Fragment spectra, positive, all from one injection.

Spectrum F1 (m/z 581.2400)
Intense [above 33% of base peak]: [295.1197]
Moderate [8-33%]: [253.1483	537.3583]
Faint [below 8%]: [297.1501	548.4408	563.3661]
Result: Tentative composition C33H33N4O6+. Likely class: Tetrapyrroles and derivatives. A better scan would help confirm this. Elutes at 2.4 min.
Peak assignments: 295.1197 C18H17NO3+•

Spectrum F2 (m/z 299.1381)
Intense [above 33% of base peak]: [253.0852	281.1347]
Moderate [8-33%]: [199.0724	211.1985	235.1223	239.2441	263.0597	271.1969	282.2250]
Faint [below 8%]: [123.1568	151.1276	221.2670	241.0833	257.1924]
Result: Tentative composition C17H19N2O3+. A better scan would help confirm this. Elutes at 2.4 min.

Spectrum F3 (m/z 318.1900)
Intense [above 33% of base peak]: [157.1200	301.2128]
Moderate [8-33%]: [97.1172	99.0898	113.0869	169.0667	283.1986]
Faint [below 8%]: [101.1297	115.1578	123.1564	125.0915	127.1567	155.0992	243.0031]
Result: Composition C15H28NO6+; not identified further. A better scan would help confirm this. Much of the strong signal is not assigned to this ion. Elutes at 2.5 min.

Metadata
Species: Homo sapiens
Instrument: LTQ Velos ETD
This injection: material: blood plasma; method: LC-MS/MS lipidomics, positive mode
Dataset: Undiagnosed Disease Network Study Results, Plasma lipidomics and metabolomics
